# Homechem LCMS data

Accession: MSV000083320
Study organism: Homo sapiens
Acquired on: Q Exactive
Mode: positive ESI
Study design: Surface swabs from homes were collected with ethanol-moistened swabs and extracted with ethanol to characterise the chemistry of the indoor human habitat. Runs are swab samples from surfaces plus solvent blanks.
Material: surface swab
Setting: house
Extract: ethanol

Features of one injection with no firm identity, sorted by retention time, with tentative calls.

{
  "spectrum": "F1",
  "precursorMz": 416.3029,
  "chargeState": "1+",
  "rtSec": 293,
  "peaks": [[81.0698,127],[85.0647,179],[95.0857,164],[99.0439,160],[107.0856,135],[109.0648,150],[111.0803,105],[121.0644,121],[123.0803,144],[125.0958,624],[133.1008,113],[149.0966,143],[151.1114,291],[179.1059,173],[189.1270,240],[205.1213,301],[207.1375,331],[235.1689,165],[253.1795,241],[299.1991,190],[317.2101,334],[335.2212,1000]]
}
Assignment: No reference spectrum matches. No confident formula. Fragments with one fitting formula: 151.1114 C10H15O+, 133.1008 C10H13+, 125.0958 C8H13O+, 123.0803 C8H11O+, 121.0644 C8H9O+, 111.0803 C7H11O+, 109.0648 C7H9O+, 107.0856 C8H11+, 99.0439 C5H7O2+, 95.0857 C7H11+, 85.0647 C5H9O+, 81.0698 C6H9+.

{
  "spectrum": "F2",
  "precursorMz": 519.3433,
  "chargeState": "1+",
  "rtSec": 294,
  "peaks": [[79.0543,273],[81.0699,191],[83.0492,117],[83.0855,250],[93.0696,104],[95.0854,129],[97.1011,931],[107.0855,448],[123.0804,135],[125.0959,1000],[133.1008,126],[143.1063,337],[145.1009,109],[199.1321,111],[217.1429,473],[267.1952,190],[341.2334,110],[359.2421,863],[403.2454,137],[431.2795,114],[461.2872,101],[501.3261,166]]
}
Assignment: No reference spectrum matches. Tentative formulas, best first: C29H47N2O6+, score 0.24. Fragments with one fitting formula: 145.1009 C11H13+, 143.1063 C8H15O2+, 133.1008 C10H13+, 125.0959 C8H13O+, 123.0804 C8H11O+, 107.0855 C8H11+, 97.1011 C7H13+, 95.0854 C7H11+, 93.0696 C7H9+, 83.0855 C6H11+, 83.0492 C5H7O+, 81.0699 C6H9+, 79.0543 C6H7+.

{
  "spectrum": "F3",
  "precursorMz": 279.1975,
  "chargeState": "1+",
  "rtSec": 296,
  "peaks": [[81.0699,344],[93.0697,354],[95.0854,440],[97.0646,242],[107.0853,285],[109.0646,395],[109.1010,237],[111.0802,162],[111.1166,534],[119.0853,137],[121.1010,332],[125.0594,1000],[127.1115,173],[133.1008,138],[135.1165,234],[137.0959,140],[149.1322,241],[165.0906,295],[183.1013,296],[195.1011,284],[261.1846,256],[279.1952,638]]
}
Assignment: Ion formula probably C17H27O3+.
Peaks:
- 81.0699 = C6H9+ (loss of C11H18O3)
- 93.0697 = C7H9+ (loss of C10H18O3)
- 95.0854 = C7H11+ (loss of C10H16O3)
- 97.0646 = C6H9O+ (loss of C11H18O2)
- 107.0853 = C8H11+ (loss of C9H16O3)
- 109.0646 = C7H9O+ (loss of C10H18O2)
- 109.1010 = C8H13+ (loss of C9H14O3)
- 111.0802 = C7H11O+ (loss of C10H16O2)
- 111.1166 = C8H15+ (loss of C9H12O3)
- 119.0853 = C9H11+ (loss of C8H16O3)
- 121.1010 = C9H13+ (loss of C8H14O3)
- 125.0594 = C7H9O2+ (loss of C10H18O)
- 127.1115 = C8H15O+ (loss of C9H12O2)
- 133.1008 = C10H13+ (loss of C7H14O3)
- 135.1165 = C10H15+ (loss of C7H12O3)
- 137.0959 = C9H13O+ (loss of C8H14O2)
- 149.1322 = C11H17+ (loss of C6H10O3)
- 165.0906 = C10H13O2+ (loss of C7H14O)
- 183.1013 = C10H15O3+ (loss of C7H12)
- 195.1011 = C11H15O3+ (loss of C6H12)
- 261.1846 = C17H25O2+ (loss of H2O)
- 279.1952 = C17H27O3+ precursor

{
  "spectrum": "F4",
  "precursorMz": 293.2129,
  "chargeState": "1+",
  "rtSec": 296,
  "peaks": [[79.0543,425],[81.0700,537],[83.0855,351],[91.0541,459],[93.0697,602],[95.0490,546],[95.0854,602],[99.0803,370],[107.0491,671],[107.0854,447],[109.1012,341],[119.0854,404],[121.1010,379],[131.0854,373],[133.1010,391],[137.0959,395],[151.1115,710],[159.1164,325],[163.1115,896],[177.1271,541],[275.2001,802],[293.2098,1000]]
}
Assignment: Ion formula probably C18H29O3+.
Peaks:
- 79.0543 = C6H7+
- 81.0700 = C6H9+
- 83.0855 = C6H11+
- 91.0541 = C7H7+
- 93.0697 = C7H9+
- 95.0490 = C6H7O+ (loss of C12H22O2)
- 95.0854 = C7H11+ (loss of C11H18O3)
- 99.0803 = C6H11O+ (loss of C12H18O2)
- 107.0491 = C7H7O+ (loss of C11H22O2)
- 107.0854 = C8H11+ (loss of C10H18O3)
- 109.1012 = C8H13+ (loss of C10H16O3)
- 119.0854 = C9H11+ (loss of C9H18O3)
- 121.1010 = C9H13+ (loss of C9H16O3)
- 131.0854 = C10H11+ (loss of C8H18O3)
- 133.1010 = C10H13+ (loss of C8H16O3)
- 137.0959 = C9H13O+ (loss of C9H16O2)
- 151.1115 = C10H15O+ (loss of C8H14O2)
- 159.1164 = C12H15+ (loss of C6H14O3)
- 163.1115 = C11H15O+ (loss of C7H14O2)
- 177.1271 = C12H17O+ (loss of C6H12O2)
- 275.2001 = C18H27O2+ (loss of H2O)
- 293.2098 = C18H29O3+ precursor

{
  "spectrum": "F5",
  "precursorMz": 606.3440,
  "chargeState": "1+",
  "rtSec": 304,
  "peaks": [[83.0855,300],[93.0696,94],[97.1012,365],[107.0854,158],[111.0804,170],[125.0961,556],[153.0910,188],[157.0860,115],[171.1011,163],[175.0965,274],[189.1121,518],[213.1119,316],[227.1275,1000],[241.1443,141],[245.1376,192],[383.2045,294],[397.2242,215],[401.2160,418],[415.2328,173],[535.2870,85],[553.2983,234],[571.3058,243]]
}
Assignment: Ion formula probably C29H52NO12+.
Peaks:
- 83.0855 = C6H11+
- 93.0696 = C7H9+
- 97.1012 = C7H13+
- 107.0854 = C8H11+
- 111.0804 = C7H11O+
- 125.0961 = C8H13O+
- 153.0910 = C9H13O2+
- 157.0860 = C8H13O3+
- 171.1011 = C9H15O3+
- 175.0965 = C8H15O4+
- 189.1121 = C9H17O4+
- 213.1119 = C11H17O4+
- 227.1275 = C12H19O4+
- 245.1376 = C12H21O5+
- 383.2045 = C20H31O7+
- 401.2160 = C20H33O8+
- 415.2328 = C21H35O8+ (loss of C8H17NO4)
- 553.2983 = C29H45O10+ (loss of 2 H2O + NH3)

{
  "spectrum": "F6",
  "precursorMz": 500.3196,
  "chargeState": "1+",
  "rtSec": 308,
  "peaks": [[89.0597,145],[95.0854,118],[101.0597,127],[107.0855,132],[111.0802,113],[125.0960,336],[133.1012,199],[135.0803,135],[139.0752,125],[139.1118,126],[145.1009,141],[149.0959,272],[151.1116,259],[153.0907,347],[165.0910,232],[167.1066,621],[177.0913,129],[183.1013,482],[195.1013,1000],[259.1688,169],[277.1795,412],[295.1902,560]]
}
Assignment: Likely formula C26H42O8 ([M+NH4]+, ion C26H46NO8+). This scan alone may not settle the call.
Peaks:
- 89.0597 = C4H9O2+
- 95.0854 = C7H11+
- 101.0597 = C5H9O2+
- 107.0855 = C8H11+
- 111.0802 = C7H11O+
- 125.0960 = C8H13O+
- 133.1012 = C10H13+
- 135.0803 = C9H11O+
- 139.0752 = C8H11O2+
- 139.1118 = C9H15O+
- 145.1009 = C11H13+
- 149.0959 = C10H13O+
- 151.1116 = C10H15O+
- 153.0907 = C9H13O2+
- 165.0910 = C10H13O2+
- 167.1066 = C10H15O2+
- 177.0913 = C11H13O2+
- 183.1013 = C10H15O3+
- 195.1013 = C11H15O3+
- 259.1688 = C17H23O2+
- 277.1795 = C17H25O3+
- 295.1902 = C17H27O4+

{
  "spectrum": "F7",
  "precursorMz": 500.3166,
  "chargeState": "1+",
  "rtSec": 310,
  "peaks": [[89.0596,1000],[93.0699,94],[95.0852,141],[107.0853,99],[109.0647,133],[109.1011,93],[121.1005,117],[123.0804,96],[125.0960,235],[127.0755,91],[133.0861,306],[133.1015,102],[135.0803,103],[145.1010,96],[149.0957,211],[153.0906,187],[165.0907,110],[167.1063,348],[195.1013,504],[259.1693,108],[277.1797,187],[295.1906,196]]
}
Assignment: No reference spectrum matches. No confident formula. Fragments with one fitting formula: 149.0957 C10H13O+, 145.1010 C11H13+, 135.0803 C9H11O+, 133.1015 C10H13+, 133.0861 C6H13O3+, 127.0755 C7H11O2+, 125.0960 C8H13O+, 123.0804 C8H11O+, 121.1005 C9H13+, 109.1011 C8H13+, 109.0647 C7H9O+, 107.0853 C8H11+, 95.0852 C7H11+, 93.0699 C7H9+, 89.0596 C4H9O2+.

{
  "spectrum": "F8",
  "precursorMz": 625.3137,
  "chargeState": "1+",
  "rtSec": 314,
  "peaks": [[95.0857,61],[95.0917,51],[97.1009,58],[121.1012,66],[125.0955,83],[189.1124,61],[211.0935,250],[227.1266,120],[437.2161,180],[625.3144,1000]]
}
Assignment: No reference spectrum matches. No confident formula. Fragments with one fitting formula: 121.1012 C9H13+, 97.1009 C7H13+, 95.0857 C7H11+.

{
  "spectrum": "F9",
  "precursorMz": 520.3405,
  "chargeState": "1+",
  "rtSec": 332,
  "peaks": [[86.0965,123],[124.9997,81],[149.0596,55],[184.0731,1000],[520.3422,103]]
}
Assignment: Likely the lipid LPC 18:2 (C26H50NO7P, [M+H]+).
Peaks:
- 86.0965 = C5H12N+
- 124.9997 = C2H6O4P+
- 149.0596 = C9H9O2+
- 184.0731 = C5H15NO4P+
- 520.3422 = C26H51NO7P+ precursor

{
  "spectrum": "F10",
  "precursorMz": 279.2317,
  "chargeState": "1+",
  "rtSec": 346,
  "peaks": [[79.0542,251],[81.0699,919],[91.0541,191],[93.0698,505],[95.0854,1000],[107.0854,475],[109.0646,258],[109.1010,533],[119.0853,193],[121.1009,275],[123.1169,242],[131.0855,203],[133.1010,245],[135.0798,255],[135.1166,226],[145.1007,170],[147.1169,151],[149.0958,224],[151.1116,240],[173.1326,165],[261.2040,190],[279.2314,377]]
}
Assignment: Composition C18H31O2+; not identified further. This scan alone may not settle the call.
Peaks:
- 79.0542 = C6H7+
- 81.0699 = C6H9+ (loss of C12H22O2)
- 91.0541 = C7H7+ (loss of C11H24O2)
- 93.0698 = C7H9+ (loss of C11H22O2)
- 95.0854 = C7H11+ (loss of C11H20O2)
- 107.0854 = C8H11+ (loss of C10H20O2)
- 109.0646 = C7H9O+ (loss of C11H22O)
- 109.1010 = C8H13+ (loss of C10H18O2)
- 119.0853 = C9H11+ (loss of C9H20O2)
- 121.1009 = C9H13+ (loss of C9H18O2)
- 123.1169 = C9H15+ (loss of C9H16O2)
- 131.0855 = C10H11+ (loss of C8H20O2)
- 133.1010 = C10H13+ (loss of C8H18O2)
- 135.0798 = C9H11O+ (loss of C9H20O)
- 135.1166 = C10H15+ (loss of C8H16O2)
- 145.1007 = C11H13+ (loss of C7H18O2)
- 147.1169 = C11H15+ (loss of C7H16O2)
- 149.0958 = C10H13O+ (loss of C8H18O)
- 151.1116 = C10H15O+ (loss of C8H16O)
- 279.2314 = C18H31O2+ precursor

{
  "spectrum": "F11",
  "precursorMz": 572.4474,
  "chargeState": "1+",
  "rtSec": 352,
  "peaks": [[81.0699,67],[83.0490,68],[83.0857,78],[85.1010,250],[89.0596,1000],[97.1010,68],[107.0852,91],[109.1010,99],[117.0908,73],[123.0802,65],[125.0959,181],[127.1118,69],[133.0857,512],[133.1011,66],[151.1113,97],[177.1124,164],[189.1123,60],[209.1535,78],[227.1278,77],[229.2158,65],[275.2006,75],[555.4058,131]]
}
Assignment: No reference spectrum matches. No confident formula. Fragments with one fitting formula: 151.1113 C10H15O+, 133.1011 C10H13+, 133.0857 C6H13O3+, 127.1118 C8H15O+, 125.0959 C8H13O+, 123.0802 C8H11O+, 117.0908 C6H13O2+, 109.1010 C8H13+, 107.0852 C8H11+, 97.1010 C7H13+, 89.0596 C4H9O2+, 85.1010 C6H13+, 83.0857 C6H11+, 83.0490 C5H7O+, 81.0699 C6H9+.

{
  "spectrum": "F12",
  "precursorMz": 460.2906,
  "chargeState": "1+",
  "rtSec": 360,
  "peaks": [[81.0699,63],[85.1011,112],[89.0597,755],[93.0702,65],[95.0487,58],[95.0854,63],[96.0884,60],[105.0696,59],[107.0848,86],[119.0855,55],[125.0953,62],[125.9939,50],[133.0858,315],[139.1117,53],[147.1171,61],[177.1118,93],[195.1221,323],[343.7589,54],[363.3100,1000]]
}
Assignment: Likely formula C23H38O8 ([M+NH4]+, ion C23H42NO8+). This scan alone may not settle the call.
Peaks:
- 81.0699 = C6H9+
- 85.1011 = C6H13+
- 89.0597 = C4H9O2+
- 93.0702 = C7H9+
- 95.0487 = C6H7O+
- 95.0854 = C7H11+
- 105.0696 = C8H9+
- 107.0848 = C8H11+
- 119.0855 = C9H11+
- 125.0953 = C8H13O+
- 133.0858 = C6H13O3+
- 139.1117 = C9H15O+
- 147.1171 = C11H15+
- 177.1118 = C8H17O4+
- 195.1221 = C8H19O5+

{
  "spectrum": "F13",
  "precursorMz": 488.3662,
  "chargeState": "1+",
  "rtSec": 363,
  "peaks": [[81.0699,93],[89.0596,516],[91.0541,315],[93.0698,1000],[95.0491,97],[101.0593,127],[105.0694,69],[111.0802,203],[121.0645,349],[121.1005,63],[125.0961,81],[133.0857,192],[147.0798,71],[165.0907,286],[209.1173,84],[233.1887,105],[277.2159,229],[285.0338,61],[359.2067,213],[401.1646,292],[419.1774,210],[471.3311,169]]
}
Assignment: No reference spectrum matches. No confident formula. Fragments with one fitting formula: 133.0857 C6H13O3+, 125.0961 C8H13O+, 121.1005 C9H13+, 121.0645 C8H9O+, 111.0802 C7H11O+, 105.0694 C8H9+, 101.0593 C5H9O2+, 95.0491 C6H7O+, 93.0698 C7H9+, 91.0541 C7H7+, 89.0596 C4H9O2+, 81.0699 C6H9+.

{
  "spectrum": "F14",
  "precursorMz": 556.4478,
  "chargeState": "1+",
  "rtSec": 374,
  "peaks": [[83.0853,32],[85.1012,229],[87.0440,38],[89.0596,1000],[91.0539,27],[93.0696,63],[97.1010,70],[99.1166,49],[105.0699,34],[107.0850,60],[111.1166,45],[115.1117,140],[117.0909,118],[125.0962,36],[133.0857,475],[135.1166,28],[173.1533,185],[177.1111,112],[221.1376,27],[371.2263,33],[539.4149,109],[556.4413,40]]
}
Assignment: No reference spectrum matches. No confident formula. Fragments with one fitting formula: 173.1533 C10H21O2+, 133.0857 C6H13O3+, 117.0909 C6H13O2+, 115.1117 C7H15O+, 107.0850 C8H11+, 97.1010 C7H13+, 93.0696 C7H9+, 89.0596 C4H9O2+, 85.1012 C6H13+.

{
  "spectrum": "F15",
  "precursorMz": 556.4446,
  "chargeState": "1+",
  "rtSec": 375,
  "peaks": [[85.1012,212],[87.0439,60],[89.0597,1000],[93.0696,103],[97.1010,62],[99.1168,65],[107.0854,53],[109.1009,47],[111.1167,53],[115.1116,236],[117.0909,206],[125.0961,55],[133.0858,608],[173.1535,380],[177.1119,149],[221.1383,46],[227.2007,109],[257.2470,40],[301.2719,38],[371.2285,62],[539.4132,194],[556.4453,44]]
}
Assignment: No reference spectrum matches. No confident formula. Fragments with one fitting formula: 173.1535 C10H21O2+, 133.0858 C6H13O3+, 125.0961 C8H13O+, 117.0909 C6H13O2+, 115.1116 C7H15O+, 111.1167 C8H15+, 107.0854 C8H11+, 99.1168 C7H15+, 97.1010 C7H13+, 93.0696 C7H9+, 89.0597 C4H9O2+, 87.0439 C4H7O2+, 85.1012 C6H13+.

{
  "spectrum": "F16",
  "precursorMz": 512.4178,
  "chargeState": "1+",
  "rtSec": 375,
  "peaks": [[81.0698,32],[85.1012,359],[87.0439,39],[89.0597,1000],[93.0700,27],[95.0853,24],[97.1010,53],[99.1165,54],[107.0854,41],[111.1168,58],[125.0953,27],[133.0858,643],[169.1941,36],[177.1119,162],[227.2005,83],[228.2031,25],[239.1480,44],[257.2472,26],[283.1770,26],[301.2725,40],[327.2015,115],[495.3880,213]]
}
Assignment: Tentatively Dodecylheptaglycol, CCCCCCCCCCCCOCCOCCOCCOCCOCCOCCOCCO or a related isomer (C26H54O8, [M+NH4]+). Likely class: Organooxygen compounds.
Peaks:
- 85.1012 = C6H13+
- 89.0597 = C4H9O2+
- 97.1010 = C7H13+
- 99.1165 = C7H15+
- 107.0854 = C8H11+
- 111.1168 = C8H15+
- 133.0858 = C6H13O3+
- 177.1119 = C8H17O4+
- 227.2005 = C14H27O2+
- 239.1480 = C10H23O6+
- 327.2015 = C14H31O8+ (loss of C12H27N)
- 495.3880 = C26H55O8+ (loss of NH3)
Possible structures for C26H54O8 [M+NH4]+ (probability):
- Dodecylheptaglycol, CCCCCCCCCCCCOCCOCCOCCOCCOCCOCCOCCO 0.70
- something else 0.30

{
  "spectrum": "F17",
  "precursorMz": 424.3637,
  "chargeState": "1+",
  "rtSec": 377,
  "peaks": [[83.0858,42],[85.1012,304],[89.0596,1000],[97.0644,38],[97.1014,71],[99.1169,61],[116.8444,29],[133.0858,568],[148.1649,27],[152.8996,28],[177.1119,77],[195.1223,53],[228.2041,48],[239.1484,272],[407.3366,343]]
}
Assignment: [M+NH4]+ of C22H46O6; probably Laureth-5, CCCCCCCCCCCCOCCOCCOCCOCCOCCO or a near isomer.
Peaks:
- 83.0858 = C6H11+
- 85.1012 = C6H13+
- 97.1014 = C7H13+
- 99.1169 = C7H15+
- 195.1223 = C8H19O5+
- 239.1484 = C10H23O6+ (loss of C12H27N)
- 407.3366 = C22H47O6+ (loss of NH3)
Possible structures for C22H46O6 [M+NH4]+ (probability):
- Laureth-5, CCCCCCCCCCCCOCCOCCOCCOCCOCCO 0.81
- something else 0.19

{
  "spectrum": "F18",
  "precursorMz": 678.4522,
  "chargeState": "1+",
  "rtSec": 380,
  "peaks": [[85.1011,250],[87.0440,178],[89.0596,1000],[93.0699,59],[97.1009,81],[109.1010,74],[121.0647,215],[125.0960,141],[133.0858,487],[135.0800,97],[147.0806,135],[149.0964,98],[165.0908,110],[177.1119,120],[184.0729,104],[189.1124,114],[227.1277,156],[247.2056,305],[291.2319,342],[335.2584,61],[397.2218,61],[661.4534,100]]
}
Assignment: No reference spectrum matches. No confident formula. Fragments with one fitting formula: 149.0964 C10H13O+, 135.0800 C9H11O+, 133.0858 C6H13O3+, 125.0960 C8H13O+, 121.0647 C8H9O+, 109.1010 C8H13+, 97.1009 C7H13+, 93.0699 C7H9+, 89.0596 C4H9O2+, 87.0440 C4H7O2+, 85.1011 C6H13+.

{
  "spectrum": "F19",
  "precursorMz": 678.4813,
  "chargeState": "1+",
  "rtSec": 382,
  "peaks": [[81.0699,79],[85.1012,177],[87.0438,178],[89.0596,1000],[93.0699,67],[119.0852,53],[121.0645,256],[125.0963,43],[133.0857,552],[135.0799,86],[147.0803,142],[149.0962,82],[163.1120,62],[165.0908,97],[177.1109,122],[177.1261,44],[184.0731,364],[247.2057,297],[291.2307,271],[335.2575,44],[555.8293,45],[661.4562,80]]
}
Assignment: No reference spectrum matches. No confident formula. Fragments with one fitting formula: 163.1120 C11H15O+, 149.0962 C10H13O+, 133.0857 C6H13O3+, 121.0645 C8H9O+, 119.0852 C9H11+, 93.0699 C7H9+, 89.0596 C4H9O2+, 87.0438 C4H7O2+, 85.1012 C6H13+, 81.0699 C6H9+.

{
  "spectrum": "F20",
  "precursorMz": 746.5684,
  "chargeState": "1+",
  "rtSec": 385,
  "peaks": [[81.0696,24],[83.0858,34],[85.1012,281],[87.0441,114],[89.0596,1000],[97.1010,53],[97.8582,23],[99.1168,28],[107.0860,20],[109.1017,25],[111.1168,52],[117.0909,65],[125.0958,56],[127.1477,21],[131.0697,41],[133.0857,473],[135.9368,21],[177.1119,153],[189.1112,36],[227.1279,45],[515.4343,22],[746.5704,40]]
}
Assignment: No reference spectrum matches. No confident formula. Fragments with one fitting formula: 133.0857 C6H13O3+, 125.0958 C8H13O+, 117.0909 C6H13O2+, 111.1168 C8H15+, 97.1010 C7H13+, 89.0596 C4H9O2+, 87.0441 C4H7O2+, 85.1012 C6H13+.

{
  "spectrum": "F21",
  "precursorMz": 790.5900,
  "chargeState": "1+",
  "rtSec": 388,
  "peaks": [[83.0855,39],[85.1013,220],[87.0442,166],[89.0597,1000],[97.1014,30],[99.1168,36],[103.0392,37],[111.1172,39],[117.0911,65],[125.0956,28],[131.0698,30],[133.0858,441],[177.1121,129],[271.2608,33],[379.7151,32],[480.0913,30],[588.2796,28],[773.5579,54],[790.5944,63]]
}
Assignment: Likely formula C39H80O14 ([M+NH4]+, ion C39H84NO14+).
Peaks:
- 85.1013 = C6H13+
- 87.0442 = C4H7O2+
- 89.0597 = C4H9O2+
- 117.0911 = C6H13O2+
- 133.0858 = C6H13O3+
- 177.1121 = C8H17O4+
- 773.5579 = C39H81O14+ (loss of NH3)
- 790.5944 = C39H84NO14+ precursor
Possible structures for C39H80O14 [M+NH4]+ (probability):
- CCCCCCCCCCCCCOCCOCCOCCOCCOCCOCCOCCOCCOCCOCCOCCOCCOCCO 0.45
- CC(C)CCCCCCCCCCOCCOCCOCCOCCOCCOCCOCCOCCOCCOCCOCCOCCOCCO 0.05
- something else 0.50

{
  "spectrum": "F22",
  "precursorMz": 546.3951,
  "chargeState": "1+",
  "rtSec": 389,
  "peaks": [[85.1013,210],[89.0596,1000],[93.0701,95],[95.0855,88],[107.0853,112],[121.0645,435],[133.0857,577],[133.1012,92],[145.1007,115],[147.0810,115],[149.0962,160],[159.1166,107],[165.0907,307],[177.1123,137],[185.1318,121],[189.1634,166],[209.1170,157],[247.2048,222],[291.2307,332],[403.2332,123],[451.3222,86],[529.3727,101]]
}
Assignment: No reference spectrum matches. No confident formula. Fragments with one fitting formula: 159.1166 C12H15+, 149.0962 C10H13O+, 145.1007 C11H13+, 133.1012 C10H13+, 133.0857 C6H13O3+, 121.0645 C8H9O+, 107.0853 C8H11+, 95.0855 C7H11+, 93.0701 C7H9+, 89.0596 C4H9O2+, 85.1013 C6H13+.
